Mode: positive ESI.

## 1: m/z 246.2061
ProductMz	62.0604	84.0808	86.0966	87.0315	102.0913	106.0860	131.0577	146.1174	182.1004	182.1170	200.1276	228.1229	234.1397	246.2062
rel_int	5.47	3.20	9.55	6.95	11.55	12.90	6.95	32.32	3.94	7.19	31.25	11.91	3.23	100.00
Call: Best ion formula, uncertain: C13H28NO3+. tR 0.4 min.
Fragment ions: m/z 62.0604 C2H8NO+; m/z 84.0808 C5H10N+; m/z 86.0966 C5H12N+; m/z 102.0913 C5H12NO+; m/z 106.0860 C4H12NO2+; m/z 146.1174 C7H16NO2+; m/z 246.2062 precursor

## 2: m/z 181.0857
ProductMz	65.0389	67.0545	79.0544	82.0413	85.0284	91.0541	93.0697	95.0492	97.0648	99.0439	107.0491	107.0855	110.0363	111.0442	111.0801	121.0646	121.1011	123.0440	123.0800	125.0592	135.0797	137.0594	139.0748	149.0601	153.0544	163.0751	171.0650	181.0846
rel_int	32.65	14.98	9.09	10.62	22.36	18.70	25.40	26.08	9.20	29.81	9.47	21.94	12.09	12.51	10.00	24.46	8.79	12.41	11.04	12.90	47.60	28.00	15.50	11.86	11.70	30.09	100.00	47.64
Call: The ion is C10H13O3+. tR 0.6 min.
Fragment ions: m/z 65.0389 C5H5+; m/z 67.0545 C5H7+; m/z 79.0544 C6H7+; m/z 85.0284 C4H5O2+; m/z 91.0541 C7H7+; m/z 93.0697 C7H9+; m/z 95.0492 C6H7O+; m/z 97.0648 C6H9O+; m/z 99.0439 C5H7O2+; m/z 107.0491 C7H7O+; m/z 107.0855 C8H11+; m/z 110.0363 C6H6O2+•; m/z 111.0442 C6H7O2+; m/z 111.0801 C7H11O+; m/z 121.0646 C8H9O+; m/z 123.0440 C7H7O2+; m/z 123.0800 C8H11O+; m/z 125.0592 C7H9O2+; m/z 135.0797 C9H11O+; m/z 137.0594 C8H9O2+; m/z 139.0748 C8H11O2+; m/z 149.0601 C9H9O2+; m/z 153.0544 C8H9O3+; m/z 163.0751 C10H11O2+; m/z 181.0846 precursor

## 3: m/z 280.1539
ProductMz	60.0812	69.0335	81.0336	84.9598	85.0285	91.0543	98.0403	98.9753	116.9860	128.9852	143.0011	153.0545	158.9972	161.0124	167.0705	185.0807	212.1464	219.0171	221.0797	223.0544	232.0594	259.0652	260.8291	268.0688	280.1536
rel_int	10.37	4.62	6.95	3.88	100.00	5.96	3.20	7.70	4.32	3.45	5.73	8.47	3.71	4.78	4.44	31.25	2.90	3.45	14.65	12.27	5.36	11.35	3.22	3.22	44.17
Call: The ion is C15H22NO4+. This scan alone may not settle the call. tR 2.2 min.
Fragment ions: m/z 60.0812 C3H10N+; m/z 69.0335 C4H5O+; m/z 81.0336 C5H5O+; m/z 85.0285 C4H5O2+; m/z 91.0543 C7H7+; m/z 153.0545 C8H9O3+; m/z 167.0705 C9H11O3+; m/z 185.0807 C9H13O4+; m/z 221.0797 C12H13O4+; m/z 280.1536 precursor

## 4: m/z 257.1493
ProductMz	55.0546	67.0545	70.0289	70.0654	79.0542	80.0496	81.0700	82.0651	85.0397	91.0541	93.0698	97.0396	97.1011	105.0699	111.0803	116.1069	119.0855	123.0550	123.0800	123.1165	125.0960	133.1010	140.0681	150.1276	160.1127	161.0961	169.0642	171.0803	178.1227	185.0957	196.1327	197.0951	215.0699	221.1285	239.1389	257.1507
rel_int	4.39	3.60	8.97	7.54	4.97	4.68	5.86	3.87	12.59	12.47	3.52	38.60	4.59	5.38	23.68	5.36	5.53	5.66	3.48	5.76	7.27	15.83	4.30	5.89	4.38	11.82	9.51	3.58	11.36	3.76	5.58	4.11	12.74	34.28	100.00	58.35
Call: [M+H]+ of C12H20N2O4; best candidate, uncertain: O=C(O)CCCCCCC1OCC2NC(=O)NC21. tR 2.6 min.
Fragment ions: m/z 55.0546 C4H7+; m/z 70.0289 C3H4NO+; m/z 70.0654 C4H8N+; m/z 79.0542 C6H7+; m/z 80.0496 C5H6N+; m/z 81.0700 C6H9+; m/z 85.0397 C3H5N2O+; m/z 91.0541 C7H7+; m/z 97.0396 C4H5N2O+; m/z 97.1011 C7H13+; m/z 105.0699 C8H9+; m/z 111.0803 C7H11O+; m/z 116.1069 C6H14NO+; m/z 119.0855 C9H11+; m/z 123.0550 C6H7N2O+; m/z 123.1165 C9H15+; m/z 125.0960 C8H13O+; m/z 133.1010 C10H13+; m/z 150.1276 C10H16N+; m/z 160.1127 C11H14N+; m/z 161.0961 C11H13O+; m/z 178.1227 C11H16NO+; m/z 196.1327 C11H18NO2+; m/z 221.1285 C12H17N2O2+; m/z 239.1389 C12H19N2O3+; m/z 257.1507 precursor
Possible structures for C12H20N2O4 [M+H]+ (probability): O=C(O)CCCCCCC1OCC2NC(=O)NC21: 53%; something else: 47%

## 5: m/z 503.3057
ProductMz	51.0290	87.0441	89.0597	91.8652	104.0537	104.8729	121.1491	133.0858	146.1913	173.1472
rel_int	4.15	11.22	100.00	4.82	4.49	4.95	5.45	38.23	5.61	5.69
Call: [M+H]+ of C22H46O12, probably undecaethylene glycol, OCCOCCOCCOCCOCCOCCOCCOCCOCCOCCOCCO. Class: Organooxygen compounds. tR 2.9 min.
Fragment ions: m/z 87.0441 C4H7O2+; m/z 89.0597 C4H9O2+ (piece *CCOCCO); m/z 133.0858 C6H13O3+ (piece *CCOCCOCCO)
Possible structures for C22H46O12 [M+H]+ (probability): undecaethylene glycol, OCCOCCOCCOCCOCCOCCOCCOCCOCCOCCOCCO: 84%; something else: 16%

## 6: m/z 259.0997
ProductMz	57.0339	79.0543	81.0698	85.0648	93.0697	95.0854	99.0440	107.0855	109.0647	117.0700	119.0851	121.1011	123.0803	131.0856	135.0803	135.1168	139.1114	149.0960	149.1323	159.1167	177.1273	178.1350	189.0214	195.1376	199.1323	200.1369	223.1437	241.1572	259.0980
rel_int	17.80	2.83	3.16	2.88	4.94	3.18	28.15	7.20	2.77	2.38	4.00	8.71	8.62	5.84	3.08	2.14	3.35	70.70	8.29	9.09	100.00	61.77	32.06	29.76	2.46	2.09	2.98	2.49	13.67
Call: Best ion formula, uncertain: C12H19O4S+. tR 3.3 min.
Fragment ions: m/z 57.0339 C3H5O+; m/z 93.0697 C7H9+; m/z 99.0440 C5H7O2+; m/z 107.0855 C8H11+; m/z 119.0851 C9H11+; m/z 121.1011 C9H13+; m/z 123.0803 C8H11O+; m/z 131.0856 C10H11+; m/z 149.0960 C10H13O+; m/z 149.1323 C11H17+; m/z 159.1167 C12H15+; m/z 177.1273 C12H17O+; m/z 178.1350 C12H18O+•; m/z 189.0214 C7H9O4S+; m/z 195.1376 C12H19O2+; m/z 259.0980 precursor

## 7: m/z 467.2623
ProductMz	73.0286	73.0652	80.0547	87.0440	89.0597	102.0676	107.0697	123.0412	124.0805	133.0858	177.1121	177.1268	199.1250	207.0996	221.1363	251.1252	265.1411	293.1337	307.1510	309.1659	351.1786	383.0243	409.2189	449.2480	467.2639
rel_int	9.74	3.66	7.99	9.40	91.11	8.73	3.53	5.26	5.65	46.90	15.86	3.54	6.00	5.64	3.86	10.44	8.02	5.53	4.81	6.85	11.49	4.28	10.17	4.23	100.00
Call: Best ion formula, uncertain: C23H40NaO8+. tR 3.5 min.
Fragment ions: m/z 73.0286 C3H5O2+; m/z 73.0652 C4H9O+; m/z 87.0440 C4H7O2+; m/z 89.0597 C4H9O2+; m/z 123.0412 C5H8NaO2+; m/z 133.0858 C6H13O3+; m/z 177.1121 C8H17O4+; m/z 207.0996 C10H16NaO3+; m/z 251.1252 C12H20NaO4+; m/z 265.1411 C13H22NaO4+; m/z 307.1510 C15H24NaO5+; m/z 351.1786 C17H28NaO6+; m/z 409.2189 C20H34NaO7+; m/z 467.2639 precursor

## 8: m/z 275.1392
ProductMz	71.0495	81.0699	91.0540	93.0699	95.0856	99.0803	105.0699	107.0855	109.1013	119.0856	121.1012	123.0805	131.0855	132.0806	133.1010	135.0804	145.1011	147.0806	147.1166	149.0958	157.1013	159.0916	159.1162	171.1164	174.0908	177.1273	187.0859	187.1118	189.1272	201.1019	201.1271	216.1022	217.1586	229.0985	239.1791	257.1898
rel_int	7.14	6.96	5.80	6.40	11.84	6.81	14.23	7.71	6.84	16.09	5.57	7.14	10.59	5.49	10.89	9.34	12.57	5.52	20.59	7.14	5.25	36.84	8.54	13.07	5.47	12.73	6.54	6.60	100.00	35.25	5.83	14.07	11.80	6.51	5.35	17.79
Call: Ranked ion formulas (unconfirmed): C15H19N2O3+ (score 0.52, explains 90%). Top candidate: [M+H]+ of C15H18N2O3. If C15H19N2O3+: assigned ions: 216.1022 C13H14NO2+, 201.1271 C14H17O+, 201.1019 C12H13N2O+, 189.1272 C13H17O+, 187.1118 C13H15O+, 187.0859 C11H11N2O+, 177.1273 C12H17O+, 174.0908 C11H12NO+, 171.1164 C13H15+, 159.1162 C12H15+, 159.0916 C10H11N2+, 157.1013 C12H13+, 149.0958 C10H13O+, 147.1166 C11H15+, 147.0806 C10H11O+, 145.1011 C11H13+, 135.0804 C9H11O+, 133.1010 C10H13+, 132.0806 C9H10N+, 131.0855 C10H11+, 123.0805 C8H11O+, 121.1012 C9H13+, 119.0856 C9H11+, 109.1013 C8H13+, 107.0855 C8H11+, 105.0699 C8H9+, 99.0803 C6H11O+, 95.0856 C7H11+, 93.0699 C7H9+, 91.0540 C7H7+, 81.0699 C6H9+, 71.0495 C4H7O+. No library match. tR 4.0 min.

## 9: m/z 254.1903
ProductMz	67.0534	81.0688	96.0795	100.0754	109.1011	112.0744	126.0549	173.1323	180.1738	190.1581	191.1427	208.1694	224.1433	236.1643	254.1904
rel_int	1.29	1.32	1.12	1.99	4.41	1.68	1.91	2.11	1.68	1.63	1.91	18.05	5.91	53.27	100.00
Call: Best ion formula, uncertain: C18H24N+. Another ion of the same compound would help confirm this. tR 4.1 min.

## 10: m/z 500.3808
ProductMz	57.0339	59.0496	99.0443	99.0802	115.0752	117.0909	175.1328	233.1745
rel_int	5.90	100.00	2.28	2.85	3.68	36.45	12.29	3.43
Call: [M+NH4]+ of C24H50O9, probably PPG (8), CC(O)COC(C)COC(C)COC(C)COC(C)COC(C)COC(C)COC(C)CO. Class: Organooxygen compounds. tR 4.6 min.
Fragment ions: m/z 57.0339 C3H5O+; m/z 59.0496 C3H7O+; m/z 117.0909 C6H13O2+; m/z 175.1328 C9H19O3+
Possible structures for C24H50O9 [M+NH4]+ (probability): PPG (8), CC(O)COC(C)COC(C)COC(C)COC(C)COC(C)COC(C)COC(C)CO: 72%; CC(O)COC(C)COC(C)COC(C)COCC(C)OCC(C)OCC(C)OCC(C)O: 6%; something else: 22%

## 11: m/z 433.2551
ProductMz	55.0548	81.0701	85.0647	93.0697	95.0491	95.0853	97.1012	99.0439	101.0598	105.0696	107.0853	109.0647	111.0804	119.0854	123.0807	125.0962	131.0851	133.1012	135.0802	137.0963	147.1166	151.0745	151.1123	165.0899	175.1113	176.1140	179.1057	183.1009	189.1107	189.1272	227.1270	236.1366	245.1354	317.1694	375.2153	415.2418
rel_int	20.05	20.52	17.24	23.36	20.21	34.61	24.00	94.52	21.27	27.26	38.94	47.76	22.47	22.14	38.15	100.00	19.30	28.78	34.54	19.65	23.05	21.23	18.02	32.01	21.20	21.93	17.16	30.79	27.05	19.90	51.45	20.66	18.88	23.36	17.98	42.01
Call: By mass alone: 147.1166 C11H15+, 137.0963 C9H13O+, 135.0802 C9H11O+, 133.1012 C10H13+, 131.0851 C10H11+, 125.0962 C8H13O+, 123.0807 C8H11O+, 119.0854 C9H11+, 111.0804 C7H11O+, 109.0647 C7H9O+, 107.0853 C8H11+, 105.0696 C8H9+, 101.0598 C5H9O2+, 99.0439 C5H7O2+, 97.1012 C7H13+, 95.0853 C7H11+, 95.0491 C6H7O+, 93.0697 C7H9+, 85.0647 C5H9O+, 81.0701 C6H9+. Ranked ion formulas (unconfirmed): C20H37N2O8+ (score 0.12, explains 86%). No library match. tR 4.7 min.

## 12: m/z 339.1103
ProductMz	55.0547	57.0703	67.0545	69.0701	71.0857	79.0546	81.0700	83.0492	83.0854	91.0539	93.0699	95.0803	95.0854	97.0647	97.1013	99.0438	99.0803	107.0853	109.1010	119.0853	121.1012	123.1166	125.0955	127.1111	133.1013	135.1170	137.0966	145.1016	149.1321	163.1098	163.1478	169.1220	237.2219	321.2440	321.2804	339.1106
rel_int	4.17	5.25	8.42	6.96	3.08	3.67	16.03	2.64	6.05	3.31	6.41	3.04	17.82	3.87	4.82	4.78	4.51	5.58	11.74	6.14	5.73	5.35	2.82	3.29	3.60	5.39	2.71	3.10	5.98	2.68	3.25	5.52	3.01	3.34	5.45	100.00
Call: Ranked ion formulas (unconfirmed): C13H23O8S+ (score 0.84, explains 96%). Top candidate: [M+H]+ of C13H22O8S. If C13H23O8S+: assigned ions: 169.1220 C10H17O2+, 163.1478 C12H19+, 149.1321 C11H17+, 145.1016 C11H13+, 137.0966 C9H13O+, 135.1170 C10H15+, 133.1013 C10H13+, 127.1111 C8H15O+, 125.0955 C8H13O+, 123.1166 C9H15+, 121.1012 C9H13+, 119.0853 C9H11+, 109.1010 C8H13+, 107.0853 C8H11+, 99.0803 C6H11O+, 99.0438 C5H7O2+, 97.1013 C7H13+, 97.0647 C6H9O+, 95.0854 C7H11+, 93.0699 C7H9+, 91.0539 C7H7+, 83.0854 C6H11+, 83.0492 C5H7O+, 81.0700 C6H9+, 79.0546 C6H7+, 71.0857 C5H11+, 69.0701 C5H9+, 67.0545 C5H7+, 57.0703 C4H9+, 55.0547 C4H7+. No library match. tR 6.1 min.

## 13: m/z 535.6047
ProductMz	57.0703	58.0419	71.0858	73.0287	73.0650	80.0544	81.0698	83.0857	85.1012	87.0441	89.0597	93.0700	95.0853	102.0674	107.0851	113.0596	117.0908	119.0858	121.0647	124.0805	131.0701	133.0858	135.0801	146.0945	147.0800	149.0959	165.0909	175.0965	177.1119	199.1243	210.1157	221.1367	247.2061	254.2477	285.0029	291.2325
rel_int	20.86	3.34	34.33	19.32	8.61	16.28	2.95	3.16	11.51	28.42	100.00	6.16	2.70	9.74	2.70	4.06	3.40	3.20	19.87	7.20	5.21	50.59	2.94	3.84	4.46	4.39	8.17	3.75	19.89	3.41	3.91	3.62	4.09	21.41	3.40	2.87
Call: By mass alone: 133.0858 C6H13O3+, 131.0701 C6H11O3+, 121.0647 C8H9O+, 93.0700 C7H9+, 89.0597 C4H9O2+, 87.0441 C4H7O2+, 85.1012 C6H13+, 73.0650 C4H9O+, 73.0287 C3H5O2+, 71.0858 C5H11+, 57.0703 C4H9+. Often a marker: 133.0858 (polyethylene glycol unit), 89.0597 (polyethylene glycol unit); isomers are possible. No formula scored well. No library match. tR 6.5 min.

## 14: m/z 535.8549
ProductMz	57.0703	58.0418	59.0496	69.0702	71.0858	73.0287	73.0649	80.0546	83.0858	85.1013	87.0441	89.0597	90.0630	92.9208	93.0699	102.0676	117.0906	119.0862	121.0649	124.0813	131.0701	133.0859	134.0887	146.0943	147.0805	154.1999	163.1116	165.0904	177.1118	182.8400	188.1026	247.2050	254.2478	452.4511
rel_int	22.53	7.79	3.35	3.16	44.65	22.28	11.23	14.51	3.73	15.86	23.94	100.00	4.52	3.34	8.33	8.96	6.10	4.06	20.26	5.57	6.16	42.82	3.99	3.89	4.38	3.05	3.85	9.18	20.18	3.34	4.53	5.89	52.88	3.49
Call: By mass alone: 133.0859 C6H13O3+, 131.0701 C6H11O3+, 121.0649 C8H9O+, 117.0906 C6H13O2+, 93.0699 C7H9+, 89.0597 C4H9O2+, 87.0441 C4H7O2+, 85.1013 C6H13+, 73.0649 C4H9O+, 73.0287 C3H5O2+, 71.0858 C5H11+, 57.0703 C4H9+. Often a marker: 133.0859 (polyethylene glycol unit), 89.0597 (polyethylene glycol unit); isomers are possible. No formula scored well. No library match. tR 6.5 min.

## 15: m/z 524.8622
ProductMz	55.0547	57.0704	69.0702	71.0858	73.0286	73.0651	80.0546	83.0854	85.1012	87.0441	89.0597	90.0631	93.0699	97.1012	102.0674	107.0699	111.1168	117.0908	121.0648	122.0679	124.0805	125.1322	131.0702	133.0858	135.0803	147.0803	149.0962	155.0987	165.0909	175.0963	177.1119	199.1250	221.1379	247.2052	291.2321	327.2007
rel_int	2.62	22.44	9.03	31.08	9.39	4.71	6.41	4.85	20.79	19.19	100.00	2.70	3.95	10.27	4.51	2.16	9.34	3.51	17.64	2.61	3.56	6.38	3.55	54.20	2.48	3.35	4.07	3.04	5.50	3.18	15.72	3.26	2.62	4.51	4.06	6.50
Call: By mass alone: 165.0909 C10H13O2+, 133.0858 C6H13O3+, 125.1322 C9H17+, 121.0648 C8H9O+, 111.1168 C8H15+, 97.1012 C7H13+, 89.0597 C4H9O2+, 87.0441 C4H7O2+, 85.1012 C6H13+, 73.0286 C3H5O2+, 71.0858 C5H11+, 69.0702 C5H9+, 57.0704 C4H9+. Often a marker: 133.0858 (polyethylene glycol unit), 89.0597 (polyethylene glycol unit); isomers are possible. No formula scored well. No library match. tR 6.8 min.

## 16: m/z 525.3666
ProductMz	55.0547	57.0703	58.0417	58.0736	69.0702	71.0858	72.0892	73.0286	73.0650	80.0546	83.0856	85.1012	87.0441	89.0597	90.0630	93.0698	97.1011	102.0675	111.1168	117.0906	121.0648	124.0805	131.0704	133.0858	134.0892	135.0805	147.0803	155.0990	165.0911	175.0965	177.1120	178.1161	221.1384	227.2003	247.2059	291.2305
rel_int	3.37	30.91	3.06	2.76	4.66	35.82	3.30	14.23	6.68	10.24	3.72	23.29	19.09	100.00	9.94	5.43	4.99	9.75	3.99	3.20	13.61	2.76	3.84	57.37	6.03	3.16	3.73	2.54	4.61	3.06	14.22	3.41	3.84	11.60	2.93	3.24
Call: By mass alone: 133.0858 C6H13O3+, 121.0648 C8H9O+, 93.0698 C7H9+, 89.0597 C4H9O2+, 87.0441 C4H7O2+, 85.1012 C6H13+, 73.0650 C4H9O+, 73.0286 C3H5O2+, 71.0858 C5H11+, 57.0703 C4H9+. Often a marker: 133.0858 (polyethylene glycol unit), 89.0597 (polyethylene glycol unit); isomers are possible. No formula scored well. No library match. tR 6.8 min.

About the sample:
Source given for the study: environmental samples
Instrument: Q Exactive
Preparation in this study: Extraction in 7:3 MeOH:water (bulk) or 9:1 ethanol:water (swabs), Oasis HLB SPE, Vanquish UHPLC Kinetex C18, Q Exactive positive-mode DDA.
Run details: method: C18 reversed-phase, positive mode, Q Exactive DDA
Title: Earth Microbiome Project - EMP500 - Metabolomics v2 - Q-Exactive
